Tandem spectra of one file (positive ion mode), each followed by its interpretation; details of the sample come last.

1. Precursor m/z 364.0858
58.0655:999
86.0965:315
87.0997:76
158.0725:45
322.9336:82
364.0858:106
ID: Small ions: 86.0965 C5H12N+, 58.0655 C3H8N+. Tentative formulas, best first: C17H16ClFN3O3+, score 0.10. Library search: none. RT 60 s.

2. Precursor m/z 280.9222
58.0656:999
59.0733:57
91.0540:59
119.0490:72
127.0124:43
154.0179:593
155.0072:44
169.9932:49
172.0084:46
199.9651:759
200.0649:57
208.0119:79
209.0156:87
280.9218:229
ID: Small ions: 58.0656 C3H8N+. No formula scored well. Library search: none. RT 68 s.

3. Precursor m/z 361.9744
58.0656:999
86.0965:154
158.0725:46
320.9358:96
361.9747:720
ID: Likely formula C13H17Br2NO ([M+H]+, ion C13H18Br2NO+). RT 63 s.
Peak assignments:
- m/z 58.0656 C3H8N+
- m/z 86.0965 C5H12N+
- m/z 361.9747 precursor

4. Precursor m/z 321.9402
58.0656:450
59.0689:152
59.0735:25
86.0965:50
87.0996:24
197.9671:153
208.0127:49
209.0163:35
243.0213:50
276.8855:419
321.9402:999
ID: Small ions: 86.0965 C5H12N+, 58.0656 C3H8N+. No formula scored well. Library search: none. RT 61 s.

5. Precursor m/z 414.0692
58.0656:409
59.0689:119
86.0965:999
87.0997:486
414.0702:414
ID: Small ions: 86.0965 C5H12N+, 58.0656 C3H8N+. No formula scored well. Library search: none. RT 66 s.

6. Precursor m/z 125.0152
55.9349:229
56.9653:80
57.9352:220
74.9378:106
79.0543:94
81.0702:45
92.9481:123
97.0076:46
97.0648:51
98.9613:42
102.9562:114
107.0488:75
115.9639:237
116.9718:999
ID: Reads as inorganic or metal-containing ion. RT 68 s.

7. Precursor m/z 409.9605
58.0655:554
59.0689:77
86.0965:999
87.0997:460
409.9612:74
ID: Small ions: 86.0965 C5H12N+, 58.0655 C3H8N+. No formula scored well. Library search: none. RT 73 s.

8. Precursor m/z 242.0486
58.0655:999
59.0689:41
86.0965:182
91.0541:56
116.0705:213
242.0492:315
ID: Tentative formulas, best first: C10H12NO4S+, score 0.62. The first would be C10H11NO4S as [M+H]+. If C10H12NO4S+: fragment formulas: 91.0541 C7H7+, 58.0655 C3H8N+. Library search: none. RT 69 s.

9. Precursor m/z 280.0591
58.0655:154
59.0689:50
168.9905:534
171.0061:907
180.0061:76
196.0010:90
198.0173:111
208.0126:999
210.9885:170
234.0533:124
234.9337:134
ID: Likely formula C11H10ClN5O2 ([M+H]+, ion C11H11ClN5O2+). A better scan would help confirm this. RT 65 s.
Peak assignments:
- m/z 58.0655 C3H8N+
- m/z 168.9905 C5H2ClN4O+
- m/z 171.0061 C5H4ClN4O+
- m/z 196.0010 C6H3ClN5O+ (C5H8O lost)
- m/z 198.0173 C6H5ClN5O+ (C5H6O lost)
- m/z 234.0533 C10H9ClN5+ (CH2O2 lost)

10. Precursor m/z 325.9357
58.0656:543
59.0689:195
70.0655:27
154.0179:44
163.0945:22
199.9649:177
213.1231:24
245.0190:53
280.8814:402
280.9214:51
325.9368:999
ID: Small ions: 70.0655 C4H8N+, 58.0656 C3H8N+. No formula scored well. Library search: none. RT 60 s.

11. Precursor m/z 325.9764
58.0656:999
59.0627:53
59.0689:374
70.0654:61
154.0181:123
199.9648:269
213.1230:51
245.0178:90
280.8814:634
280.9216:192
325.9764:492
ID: Small ions: 70.0654 C4H8N+, 58.0656 C3H8N+. No formula scored well. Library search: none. RT 63 s.

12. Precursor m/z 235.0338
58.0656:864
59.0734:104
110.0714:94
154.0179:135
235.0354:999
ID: No formula scored well. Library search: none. RT 60 s.

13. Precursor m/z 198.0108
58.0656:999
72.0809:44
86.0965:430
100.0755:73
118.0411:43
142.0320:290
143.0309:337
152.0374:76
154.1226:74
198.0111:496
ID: No formula scored well. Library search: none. RT 70 s.

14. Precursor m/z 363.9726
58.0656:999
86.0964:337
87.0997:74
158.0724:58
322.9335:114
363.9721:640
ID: Small ions: 86.0964 C5H12N+, 58.0656 C3H8N+. Tentative formulas, best first: C16H12BrClNO2+, score 0.14. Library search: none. RT 61 s.

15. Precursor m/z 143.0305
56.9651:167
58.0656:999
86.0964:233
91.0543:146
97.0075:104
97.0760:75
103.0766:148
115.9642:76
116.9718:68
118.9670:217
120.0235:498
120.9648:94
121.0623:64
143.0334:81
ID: No formula scored well. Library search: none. RT 74 s.

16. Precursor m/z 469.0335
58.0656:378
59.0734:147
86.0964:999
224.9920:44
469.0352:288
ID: Small ions: 86.0964 C5H12N+, 58.0656 C3H8N+. Tentative formulas, best first: C13H19N4O9P2S+, score 0.10. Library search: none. RT 71 s.

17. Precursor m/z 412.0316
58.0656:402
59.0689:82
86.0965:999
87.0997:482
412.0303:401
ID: Small ions: 86.0965 C5H12N+, 58.0656 C3H8N+. No formula scored well. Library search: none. RT 59 s.

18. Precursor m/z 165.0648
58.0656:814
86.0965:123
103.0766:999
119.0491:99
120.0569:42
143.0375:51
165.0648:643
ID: Small ions: 86.0965 C5H12N+, 58.0656 C3H8N+. No formula scored well. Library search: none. RT 68 s.

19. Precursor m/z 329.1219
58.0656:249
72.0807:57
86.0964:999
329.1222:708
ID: Small ions: 86.0964 C5H12N+, 72.0807 C4H10N+, 58.0656 C3H8N+. No formula scored well. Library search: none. RT 71 s.

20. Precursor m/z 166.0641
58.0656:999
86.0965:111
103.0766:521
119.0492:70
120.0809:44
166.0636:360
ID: Small ions: 86.0965 C5H12N+, 58.0656 C3H8N+. No formula scored well. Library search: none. RT 67 s.

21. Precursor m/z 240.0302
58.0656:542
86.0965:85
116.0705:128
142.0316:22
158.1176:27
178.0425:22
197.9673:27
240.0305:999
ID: Small ions: 58.0656 C3H8N+. Tentative formulas, best first: C8H11NNaO4S+, score 0.11. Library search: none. RT 62 s.

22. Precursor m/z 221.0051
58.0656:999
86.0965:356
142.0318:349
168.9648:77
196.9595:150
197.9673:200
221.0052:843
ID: No formula scored well. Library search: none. RT 65 s.

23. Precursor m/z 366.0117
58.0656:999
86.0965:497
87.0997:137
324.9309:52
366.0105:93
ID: Small ions: 86.0965 C5H12N+, 58.0656 C3H8N+. Tentative formulas, best first: C17H14Cl2NO2S+, score 0.86. The first would be C17H13Cl2NO2S as [M+H]+. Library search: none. RT 66 s.

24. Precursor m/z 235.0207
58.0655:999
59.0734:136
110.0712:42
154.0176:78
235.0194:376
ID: Tentative formulas, best first: C7H11N2O3S2+, score 0.15. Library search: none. RT 69 s.

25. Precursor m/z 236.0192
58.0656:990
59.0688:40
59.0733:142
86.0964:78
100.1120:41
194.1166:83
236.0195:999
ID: Tentative formulas, best first: C11H10NOS2+, score 0.21. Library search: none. RT 72 s.

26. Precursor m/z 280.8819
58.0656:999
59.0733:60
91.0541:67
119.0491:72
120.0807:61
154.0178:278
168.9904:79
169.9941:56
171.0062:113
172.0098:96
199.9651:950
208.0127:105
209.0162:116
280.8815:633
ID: Small ions: 58.0656 C3H8N+. No formula scored well. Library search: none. RT 62 s.

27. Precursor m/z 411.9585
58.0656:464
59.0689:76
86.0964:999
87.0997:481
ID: Small ions: 86.0964 C5H12N+, 58.0656 C3H8N+. No formula scored well. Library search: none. RT 69 s.

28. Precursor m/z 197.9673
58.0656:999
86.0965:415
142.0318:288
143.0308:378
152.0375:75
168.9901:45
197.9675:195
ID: No formula scored well. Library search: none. RT 66 s.

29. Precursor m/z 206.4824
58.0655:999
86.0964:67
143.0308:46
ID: No formula scored well. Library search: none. RT 68 s.

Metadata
Source given for the study: environmental samples
MS platform: Q Exactive
Method: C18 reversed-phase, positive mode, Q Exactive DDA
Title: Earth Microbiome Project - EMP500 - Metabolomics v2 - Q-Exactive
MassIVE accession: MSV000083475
